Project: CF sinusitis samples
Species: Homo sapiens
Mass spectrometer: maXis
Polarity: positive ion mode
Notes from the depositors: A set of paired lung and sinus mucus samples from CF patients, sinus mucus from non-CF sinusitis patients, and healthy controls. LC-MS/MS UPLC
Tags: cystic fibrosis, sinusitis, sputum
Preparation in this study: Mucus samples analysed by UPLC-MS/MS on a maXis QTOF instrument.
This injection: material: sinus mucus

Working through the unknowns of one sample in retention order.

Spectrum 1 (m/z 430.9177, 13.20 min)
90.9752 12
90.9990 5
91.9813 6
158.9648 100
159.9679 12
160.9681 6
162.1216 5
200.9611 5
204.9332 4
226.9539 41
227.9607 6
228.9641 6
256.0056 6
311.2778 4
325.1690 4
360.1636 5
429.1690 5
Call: Likely inorganic or metal-containing ion. Estimated probability 0.80.

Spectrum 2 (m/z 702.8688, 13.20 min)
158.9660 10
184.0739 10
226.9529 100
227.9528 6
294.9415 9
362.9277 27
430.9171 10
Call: Reads as salt cluster ion (C7H14O21P2Na9+). Estimated probability 0.82.

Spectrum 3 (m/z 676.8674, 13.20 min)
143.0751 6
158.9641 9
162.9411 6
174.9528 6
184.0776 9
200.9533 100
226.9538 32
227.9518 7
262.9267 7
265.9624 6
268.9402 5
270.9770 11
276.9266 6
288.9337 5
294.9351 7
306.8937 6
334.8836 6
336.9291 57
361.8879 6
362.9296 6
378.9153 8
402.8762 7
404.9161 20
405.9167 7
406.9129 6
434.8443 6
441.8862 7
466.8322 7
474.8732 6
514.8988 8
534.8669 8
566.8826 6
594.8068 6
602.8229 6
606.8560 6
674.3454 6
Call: Likely inorganic or metal-containing ion. Estimated probability 0.65.

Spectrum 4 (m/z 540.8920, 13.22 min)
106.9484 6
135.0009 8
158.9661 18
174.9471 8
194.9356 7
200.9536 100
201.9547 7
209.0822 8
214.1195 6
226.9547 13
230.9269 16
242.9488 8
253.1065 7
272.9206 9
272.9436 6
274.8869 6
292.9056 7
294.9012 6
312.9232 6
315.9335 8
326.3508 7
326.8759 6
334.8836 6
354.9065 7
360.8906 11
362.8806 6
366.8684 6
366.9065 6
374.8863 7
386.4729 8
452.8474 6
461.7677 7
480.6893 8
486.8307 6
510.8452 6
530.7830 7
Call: Likely inorganic or metal-containing ion. Estimated probability 0.65.

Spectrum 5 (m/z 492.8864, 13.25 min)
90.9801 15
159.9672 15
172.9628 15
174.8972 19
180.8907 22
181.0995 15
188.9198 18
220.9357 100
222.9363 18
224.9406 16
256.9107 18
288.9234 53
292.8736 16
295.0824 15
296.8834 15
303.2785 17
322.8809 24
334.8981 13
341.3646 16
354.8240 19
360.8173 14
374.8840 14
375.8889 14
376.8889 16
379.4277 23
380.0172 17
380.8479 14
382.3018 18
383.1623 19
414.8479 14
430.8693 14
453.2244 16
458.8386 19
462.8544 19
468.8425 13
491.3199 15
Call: Likely inorganic or metal-containing ion. Estimated probability 0.65.

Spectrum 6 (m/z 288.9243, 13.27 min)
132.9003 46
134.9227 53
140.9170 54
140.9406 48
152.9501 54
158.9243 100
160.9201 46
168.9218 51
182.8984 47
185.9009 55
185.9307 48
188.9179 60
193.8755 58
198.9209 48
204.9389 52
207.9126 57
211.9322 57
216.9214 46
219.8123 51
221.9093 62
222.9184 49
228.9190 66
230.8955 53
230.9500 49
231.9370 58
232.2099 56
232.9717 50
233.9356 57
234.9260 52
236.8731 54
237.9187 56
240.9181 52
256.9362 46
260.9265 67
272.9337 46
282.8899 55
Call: Likely inorganic or metal-containing ion. Estimated probability 0.65.

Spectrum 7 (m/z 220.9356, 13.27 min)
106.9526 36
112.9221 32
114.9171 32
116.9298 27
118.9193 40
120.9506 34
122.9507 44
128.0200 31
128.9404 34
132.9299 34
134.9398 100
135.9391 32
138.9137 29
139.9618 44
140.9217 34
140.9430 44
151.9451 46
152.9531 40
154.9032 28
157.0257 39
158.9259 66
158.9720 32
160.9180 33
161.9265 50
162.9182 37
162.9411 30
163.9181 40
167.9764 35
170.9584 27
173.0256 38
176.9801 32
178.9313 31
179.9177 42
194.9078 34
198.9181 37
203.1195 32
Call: Likely inorganic or metal-containing ion. Estimated probability 0.65.

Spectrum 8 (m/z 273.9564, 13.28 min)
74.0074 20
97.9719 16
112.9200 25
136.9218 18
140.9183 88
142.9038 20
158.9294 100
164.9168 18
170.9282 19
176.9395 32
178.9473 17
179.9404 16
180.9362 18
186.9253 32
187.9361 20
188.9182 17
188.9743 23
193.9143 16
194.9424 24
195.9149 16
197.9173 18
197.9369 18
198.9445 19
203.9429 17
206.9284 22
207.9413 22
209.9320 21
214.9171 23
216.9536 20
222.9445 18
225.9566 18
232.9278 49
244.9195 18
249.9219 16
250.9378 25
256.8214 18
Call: Likely inorganic or metal-containing ion. Estimated probability 0.65.

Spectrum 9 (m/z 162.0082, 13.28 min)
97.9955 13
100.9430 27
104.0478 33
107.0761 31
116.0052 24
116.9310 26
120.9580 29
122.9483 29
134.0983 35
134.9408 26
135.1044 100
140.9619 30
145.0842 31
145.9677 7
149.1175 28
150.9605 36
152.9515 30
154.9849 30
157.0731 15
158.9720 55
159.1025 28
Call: No formula scored well. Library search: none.

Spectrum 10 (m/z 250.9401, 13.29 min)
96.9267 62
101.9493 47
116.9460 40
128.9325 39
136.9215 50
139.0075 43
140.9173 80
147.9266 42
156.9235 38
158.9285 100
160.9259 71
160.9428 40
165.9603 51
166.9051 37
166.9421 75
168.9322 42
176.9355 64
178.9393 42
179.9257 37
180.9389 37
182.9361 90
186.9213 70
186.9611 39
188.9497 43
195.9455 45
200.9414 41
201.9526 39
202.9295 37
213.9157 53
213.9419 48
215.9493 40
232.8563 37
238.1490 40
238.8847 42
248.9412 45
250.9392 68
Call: Likely inorganic or metal-containing ion. Estimated probability 0.65.

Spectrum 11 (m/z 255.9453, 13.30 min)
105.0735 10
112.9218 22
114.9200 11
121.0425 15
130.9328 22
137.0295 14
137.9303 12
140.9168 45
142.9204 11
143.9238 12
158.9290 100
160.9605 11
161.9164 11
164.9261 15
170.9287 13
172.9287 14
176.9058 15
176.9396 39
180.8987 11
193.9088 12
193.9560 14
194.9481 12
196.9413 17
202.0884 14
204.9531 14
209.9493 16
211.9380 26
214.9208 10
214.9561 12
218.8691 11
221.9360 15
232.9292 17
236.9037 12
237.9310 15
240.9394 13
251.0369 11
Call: Likely inorganic or metal-containing ion. Estimated probability 0.65.

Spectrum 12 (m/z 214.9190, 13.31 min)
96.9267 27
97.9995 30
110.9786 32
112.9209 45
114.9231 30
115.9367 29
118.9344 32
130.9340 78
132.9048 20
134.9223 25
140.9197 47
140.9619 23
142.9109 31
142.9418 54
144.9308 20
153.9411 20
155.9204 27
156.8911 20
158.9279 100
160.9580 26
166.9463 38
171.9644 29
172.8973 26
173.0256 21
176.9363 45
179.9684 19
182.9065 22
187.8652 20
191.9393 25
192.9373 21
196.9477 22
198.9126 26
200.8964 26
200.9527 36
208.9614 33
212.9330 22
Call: Likely inorganic or metal-containing ion. Estimated probability 0.65.

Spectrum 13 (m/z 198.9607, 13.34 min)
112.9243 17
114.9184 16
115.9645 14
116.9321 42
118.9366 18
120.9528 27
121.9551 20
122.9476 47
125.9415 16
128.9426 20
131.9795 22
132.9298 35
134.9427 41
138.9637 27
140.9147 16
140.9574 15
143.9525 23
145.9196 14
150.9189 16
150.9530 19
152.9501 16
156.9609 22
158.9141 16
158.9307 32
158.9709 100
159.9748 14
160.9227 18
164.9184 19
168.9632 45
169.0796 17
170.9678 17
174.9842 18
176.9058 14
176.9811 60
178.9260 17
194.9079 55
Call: Likely inorganic or metal-containing ion. Estimated probability 0.65.

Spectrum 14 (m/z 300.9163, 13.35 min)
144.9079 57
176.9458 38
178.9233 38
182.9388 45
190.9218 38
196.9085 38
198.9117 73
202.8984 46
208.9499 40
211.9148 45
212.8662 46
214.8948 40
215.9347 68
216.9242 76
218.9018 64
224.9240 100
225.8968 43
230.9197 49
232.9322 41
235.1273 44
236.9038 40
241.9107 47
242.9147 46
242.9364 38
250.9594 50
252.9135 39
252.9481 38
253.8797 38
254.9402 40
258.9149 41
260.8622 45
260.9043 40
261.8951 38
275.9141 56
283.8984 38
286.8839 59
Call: Likely inorganic or metal-containing ion. Estimated probability 0.65.

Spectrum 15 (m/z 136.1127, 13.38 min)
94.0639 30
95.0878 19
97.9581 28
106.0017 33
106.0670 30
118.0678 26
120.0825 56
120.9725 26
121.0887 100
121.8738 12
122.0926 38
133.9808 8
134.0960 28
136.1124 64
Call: The ion is C9H14N+.

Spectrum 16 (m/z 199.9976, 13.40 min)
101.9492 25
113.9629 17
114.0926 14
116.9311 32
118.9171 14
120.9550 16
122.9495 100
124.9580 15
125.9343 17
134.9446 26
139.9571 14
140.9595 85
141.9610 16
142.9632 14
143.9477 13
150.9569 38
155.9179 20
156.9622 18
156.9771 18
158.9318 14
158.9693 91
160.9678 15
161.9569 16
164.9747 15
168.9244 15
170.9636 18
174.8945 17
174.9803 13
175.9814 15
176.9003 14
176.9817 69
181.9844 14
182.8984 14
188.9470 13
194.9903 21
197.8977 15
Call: Likely inorganic or metal-containing ion. Estimated probability 0.65.
